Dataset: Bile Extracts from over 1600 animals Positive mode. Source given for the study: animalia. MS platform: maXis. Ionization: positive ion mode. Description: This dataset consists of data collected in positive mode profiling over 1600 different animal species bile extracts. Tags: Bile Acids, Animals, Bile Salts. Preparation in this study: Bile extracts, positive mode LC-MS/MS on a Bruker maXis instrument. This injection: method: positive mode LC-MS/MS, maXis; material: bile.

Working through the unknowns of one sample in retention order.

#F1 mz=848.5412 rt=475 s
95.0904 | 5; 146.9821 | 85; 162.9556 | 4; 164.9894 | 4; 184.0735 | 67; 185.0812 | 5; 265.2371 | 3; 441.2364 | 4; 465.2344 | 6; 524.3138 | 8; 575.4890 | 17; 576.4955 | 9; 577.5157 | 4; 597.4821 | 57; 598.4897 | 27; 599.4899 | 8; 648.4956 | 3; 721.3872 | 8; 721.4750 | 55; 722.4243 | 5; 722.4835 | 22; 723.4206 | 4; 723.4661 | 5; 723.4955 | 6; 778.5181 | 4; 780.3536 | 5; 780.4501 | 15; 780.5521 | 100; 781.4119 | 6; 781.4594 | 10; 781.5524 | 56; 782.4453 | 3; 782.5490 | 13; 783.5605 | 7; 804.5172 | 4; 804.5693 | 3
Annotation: Ion formula probably C45H80NNaO10P+. This ion alone may not settle the call. Confidence 0.85.
Peak formulas, by exact mass: 185.0812: C9H13O4+

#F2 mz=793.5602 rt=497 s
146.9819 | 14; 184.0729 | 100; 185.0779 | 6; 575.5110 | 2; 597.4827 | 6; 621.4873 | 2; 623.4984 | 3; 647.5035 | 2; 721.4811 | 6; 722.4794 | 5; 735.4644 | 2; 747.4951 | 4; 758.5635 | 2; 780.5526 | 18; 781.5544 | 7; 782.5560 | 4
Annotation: A weak lead: PE 40:6, C45H78NO8P, [M+H]+. The selected precursor is its M+1 isotope peak. Confidence 0.69.

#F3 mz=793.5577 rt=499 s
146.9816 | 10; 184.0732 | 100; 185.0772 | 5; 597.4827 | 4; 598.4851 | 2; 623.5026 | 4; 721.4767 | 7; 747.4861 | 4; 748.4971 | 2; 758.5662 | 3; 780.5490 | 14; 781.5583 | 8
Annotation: Probably PE 40:6, C45H78NO8P, as [M+H]+. The selected precursor is its M+1 isotope peak. Confidence 0.77.

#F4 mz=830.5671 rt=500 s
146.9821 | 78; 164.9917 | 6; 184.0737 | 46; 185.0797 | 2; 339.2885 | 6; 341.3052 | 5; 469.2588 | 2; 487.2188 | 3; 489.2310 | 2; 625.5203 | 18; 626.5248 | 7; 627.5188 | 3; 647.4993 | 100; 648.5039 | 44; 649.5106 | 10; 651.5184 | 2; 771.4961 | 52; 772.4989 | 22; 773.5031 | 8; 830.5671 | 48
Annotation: Ion formula probably C46H82NNaO8P+. Likely class: Glycerophospholipids. Confidence 0.78.
Peak formulas, by exact mass: 830.5671: C46H82NNaO8P+ precursor; 771.4961: C43H73NaO8P+; 341.3052: C21H41O3+; 164.9917: C2H7NaO5P+

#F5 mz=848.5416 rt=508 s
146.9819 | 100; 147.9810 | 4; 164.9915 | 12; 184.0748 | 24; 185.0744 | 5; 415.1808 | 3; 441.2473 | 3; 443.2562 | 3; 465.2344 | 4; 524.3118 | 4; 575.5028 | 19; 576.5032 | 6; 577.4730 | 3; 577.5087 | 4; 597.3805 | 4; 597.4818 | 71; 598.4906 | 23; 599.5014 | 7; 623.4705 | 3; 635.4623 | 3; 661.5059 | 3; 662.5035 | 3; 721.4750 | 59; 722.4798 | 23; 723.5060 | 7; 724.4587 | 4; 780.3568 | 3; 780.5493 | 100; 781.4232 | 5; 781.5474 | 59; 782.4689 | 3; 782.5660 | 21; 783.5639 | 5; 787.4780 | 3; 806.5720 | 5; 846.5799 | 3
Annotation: Ion formula probably C45H80NNaO10P+. This ion alone may not settle the call. Confidence 0.75.
Peak formulas, by exact mass: 164.9915: C2H7NaO5P+

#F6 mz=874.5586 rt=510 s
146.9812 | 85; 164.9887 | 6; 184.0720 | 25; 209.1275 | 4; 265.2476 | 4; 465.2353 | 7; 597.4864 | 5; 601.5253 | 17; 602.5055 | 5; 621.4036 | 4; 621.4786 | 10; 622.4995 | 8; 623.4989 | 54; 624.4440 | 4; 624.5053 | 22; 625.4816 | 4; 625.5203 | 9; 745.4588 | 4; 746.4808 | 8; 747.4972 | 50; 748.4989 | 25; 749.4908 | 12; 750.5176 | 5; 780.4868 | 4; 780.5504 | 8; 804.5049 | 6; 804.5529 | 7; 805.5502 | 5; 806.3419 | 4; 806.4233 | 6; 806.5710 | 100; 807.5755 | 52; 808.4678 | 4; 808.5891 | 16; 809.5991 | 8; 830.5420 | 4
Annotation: Ion formula probably C47H82NNaO10P+. This ion alone may not settle the call. Confidence 0.61.
Peak formulas, by exact mass: 265.2476: C16H34NaO+

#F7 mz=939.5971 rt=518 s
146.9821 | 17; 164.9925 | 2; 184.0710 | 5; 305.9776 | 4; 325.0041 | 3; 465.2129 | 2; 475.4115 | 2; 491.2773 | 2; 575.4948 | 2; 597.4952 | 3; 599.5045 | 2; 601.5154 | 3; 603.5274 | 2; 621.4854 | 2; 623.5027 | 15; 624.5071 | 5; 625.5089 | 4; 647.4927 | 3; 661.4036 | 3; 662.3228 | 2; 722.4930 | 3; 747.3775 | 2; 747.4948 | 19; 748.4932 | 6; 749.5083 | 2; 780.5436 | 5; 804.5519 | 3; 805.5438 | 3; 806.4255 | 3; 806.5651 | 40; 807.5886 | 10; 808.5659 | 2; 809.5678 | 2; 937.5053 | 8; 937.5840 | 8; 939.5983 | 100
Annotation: A weak lead: PI 42:6, C51H87O13P, [M+H]+. This scan alone may not settle the call. Confidence 0.68.
Peak formulas, by exact mass: 939.5983: C51H88O13P+ precursor; 809.5678: C46H82O9P+; 661.4036: C34H62O10P+; 647.4927: C39H67O7+; 599.5045: C39H67O4+; 597.4952: C36H70O4P+; 475.4115: C31H55O3+

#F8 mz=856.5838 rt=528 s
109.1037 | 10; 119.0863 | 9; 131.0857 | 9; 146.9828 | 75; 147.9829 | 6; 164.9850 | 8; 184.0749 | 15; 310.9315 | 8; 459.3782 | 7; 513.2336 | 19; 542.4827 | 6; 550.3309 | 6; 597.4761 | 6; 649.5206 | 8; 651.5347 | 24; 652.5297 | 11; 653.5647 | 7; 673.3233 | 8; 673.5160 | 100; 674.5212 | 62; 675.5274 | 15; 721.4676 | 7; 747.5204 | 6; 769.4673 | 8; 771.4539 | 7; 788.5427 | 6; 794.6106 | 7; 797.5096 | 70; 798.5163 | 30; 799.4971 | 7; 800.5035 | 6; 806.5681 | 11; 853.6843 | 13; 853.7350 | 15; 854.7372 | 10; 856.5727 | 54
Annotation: A weak lead: PC 40:6, C48H84NO8P, [M+Na]+. Confidence 0.52.
Peak formulas, by exact mass: 856.5727: C48H84NNaO8P+ precursor; 797.5096: C45H75NaO8P+; 513.2336: C27H39NaO6P+; 184.0749: C12H10NO+; 131.0857: C10H11+; 119.0863: C9H11+

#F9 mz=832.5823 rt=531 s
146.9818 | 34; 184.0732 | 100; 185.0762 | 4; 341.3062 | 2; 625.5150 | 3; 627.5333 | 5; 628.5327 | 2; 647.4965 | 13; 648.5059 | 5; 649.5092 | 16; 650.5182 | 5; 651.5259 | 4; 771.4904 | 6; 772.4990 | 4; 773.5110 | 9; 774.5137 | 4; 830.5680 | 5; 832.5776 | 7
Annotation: Ion formula probably C46H84NNaO8P+. Likely class: Glycerophospholipids. Confidence 0.61.
Peak formulas, by exact mass: 832.5776: C46H84NNaO8P+ precursor; 773.5110: C43H75NaO8P+

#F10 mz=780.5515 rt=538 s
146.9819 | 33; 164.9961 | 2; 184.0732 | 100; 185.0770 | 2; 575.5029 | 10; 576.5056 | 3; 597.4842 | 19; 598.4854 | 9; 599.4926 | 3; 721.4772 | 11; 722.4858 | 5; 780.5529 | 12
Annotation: Ion formula probably C42H80NNaO8P+. Confidence 0.62.
Peak formulas, by exact mass: 780.5529: C42H80NNaO8P+ precursor; 721.4772: C39H71NaO8P+

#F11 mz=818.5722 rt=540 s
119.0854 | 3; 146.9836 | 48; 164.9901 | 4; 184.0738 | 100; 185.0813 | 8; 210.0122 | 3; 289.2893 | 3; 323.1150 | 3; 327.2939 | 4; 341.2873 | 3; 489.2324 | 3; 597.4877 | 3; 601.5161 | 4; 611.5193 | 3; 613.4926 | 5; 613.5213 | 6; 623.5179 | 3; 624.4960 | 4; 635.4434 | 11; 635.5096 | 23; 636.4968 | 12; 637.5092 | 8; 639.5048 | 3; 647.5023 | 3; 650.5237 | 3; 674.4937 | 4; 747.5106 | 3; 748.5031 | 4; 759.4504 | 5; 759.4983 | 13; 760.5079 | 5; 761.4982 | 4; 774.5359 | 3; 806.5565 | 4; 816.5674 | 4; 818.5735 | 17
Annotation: Ion formula C45H82NNaO8P+; adduct and structure open. Likely class: Glycerophospholipids. This scan alone may not settle the call. Confidence 0.92.
Peak formulas, by exact mass: 759.4983: C42H73NaO8P+; 185.0813: C9H13O4+

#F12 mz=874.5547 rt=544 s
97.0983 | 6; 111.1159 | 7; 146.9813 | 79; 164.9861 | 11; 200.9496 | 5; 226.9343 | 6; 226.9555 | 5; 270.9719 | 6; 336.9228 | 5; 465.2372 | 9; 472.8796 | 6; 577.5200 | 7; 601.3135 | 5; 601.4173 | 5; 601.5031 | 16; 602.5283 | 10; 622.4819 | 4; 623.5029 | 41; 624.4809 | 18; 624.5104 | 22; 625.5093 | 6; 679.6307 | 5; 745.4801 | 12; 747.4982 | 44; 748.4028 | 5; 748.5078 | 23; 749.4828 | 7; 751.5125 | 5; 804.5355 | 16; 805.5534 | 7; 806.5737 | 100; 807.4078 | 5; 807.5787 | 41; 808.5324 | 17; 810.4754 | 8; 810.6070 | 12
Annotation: Ion formula probably C47H82NNaO10P+. This ion alone may not settle the call. Confidence 0.55.
Peak formulas, by exact mass: 226.9555: C2H5NaO9P+; 111.1159: C8H15+

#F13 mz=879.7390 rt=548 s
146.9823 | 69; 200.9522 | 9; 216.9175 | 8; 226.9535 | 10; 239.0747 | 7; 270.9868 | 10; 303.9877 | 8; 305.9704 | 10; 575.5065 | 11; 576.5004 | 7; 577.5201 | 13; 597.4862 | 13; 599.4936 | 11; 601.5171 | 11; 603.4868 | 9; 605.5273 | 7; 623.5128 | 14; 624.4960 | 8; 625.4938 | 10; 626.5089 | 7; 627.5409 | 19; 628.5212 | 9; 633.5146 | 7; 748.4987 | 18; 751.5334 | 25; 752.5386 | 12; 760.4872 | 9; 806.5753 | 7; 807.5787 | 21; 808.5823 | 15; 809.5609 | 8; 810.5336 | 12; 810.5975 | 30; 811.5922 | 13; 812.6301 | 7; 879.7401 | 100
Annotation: Ion formula probably C57H99O6+. Some main peaks are unassigned, so the spectrum may be mixed.

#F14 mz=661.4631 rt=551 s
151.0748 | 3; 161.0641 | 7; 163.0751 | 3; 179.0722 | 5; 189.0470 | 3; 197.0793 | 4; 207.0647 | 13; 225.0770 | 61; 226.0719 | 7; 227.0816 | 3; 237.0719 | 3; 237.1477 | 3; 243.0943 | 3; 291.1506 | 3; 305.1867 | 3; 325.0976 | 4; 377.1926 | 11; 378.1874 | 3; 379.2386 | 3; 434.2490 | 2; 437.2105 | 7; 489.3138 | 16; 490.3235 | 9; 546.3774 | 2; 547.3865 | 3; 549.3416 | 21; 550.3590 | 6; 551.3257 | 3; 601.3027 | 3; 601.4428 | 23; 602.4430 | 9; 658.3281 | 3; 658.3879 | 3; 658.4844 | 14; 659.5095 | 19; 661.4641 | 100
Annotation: Ion formula probably C37H66NaO8+. Confidence 0.53.
Ranked candidates for C37H66O8 [M+Na]+: Bullatalicin, CCCCCCCCCCC(O)C1CCC(C(O)CCC(O)C2CCC(CCCCCCCC(O)CC3=CC(C)OC3=O)O2)O1 (5%); CCCCCCCCCCCCCCC(O)C(O)CCC(O)C1CCC(CCCCCC(CC2=CC(C)OC2=O)OC(C)=O)O1 (3%); CCCCCCCCCCCCC(O)C1CCC(C(O)CCCCC(O)CCCCCC(CC2=CC(C)OC2=O)OC(C)=O)O1 (3%); none of these (89%)
Peak formulas, by exact mass: 661.4641: C37H66NaO8+ precursor; 601.4428: C35H62NaO6+; 549.3416: C29H50NaO8+; 489.3138: C27H46NaO6+; 437.2105: C21H34NaO8+; 377.1926: C19H30NaO6+; 237.0719: C10H14NaO5+; 225.0770: C11H13O5+; 207.0647: C11H11O4+; 163.0751: C10H11O2+; 151.0748: C9H11O2+

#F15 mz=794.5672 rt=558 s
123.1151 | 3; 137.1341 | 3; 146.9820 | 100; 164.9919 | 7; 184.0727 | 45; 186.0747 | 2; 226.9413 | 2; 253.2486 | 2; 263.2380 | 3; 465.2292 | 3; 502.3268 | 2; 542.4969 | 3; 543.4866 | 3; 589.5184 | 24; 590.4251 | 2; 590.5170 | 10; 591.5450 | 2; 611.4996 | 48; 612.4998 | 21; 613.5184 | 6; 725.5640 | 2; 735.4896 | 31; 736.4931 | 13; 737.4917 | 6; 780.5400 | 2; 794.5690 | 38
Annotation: Ion formula probably C45H81NO8P+. Likely class: Glycerophospholipids. This scan alone may not settle the call. Confidence 0.75.
Peak formulas, by exact mass: 794.5690: C45H81NO8P+ precursor; 735.4896: C42H72O8P+; 613.5184: C40H69O4+; 589.5184: C38H69O4+; 184.0727: C5H15NO4P+

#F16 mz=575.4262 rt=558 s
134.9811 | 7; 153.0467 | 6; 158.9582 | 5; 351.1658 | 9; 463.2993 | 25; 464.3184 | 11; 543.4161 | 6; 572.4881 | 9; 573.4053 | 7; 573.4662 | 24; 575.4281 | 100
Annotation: Ion formula probably C33H60NaO6+. This scan alone may not settle the call.
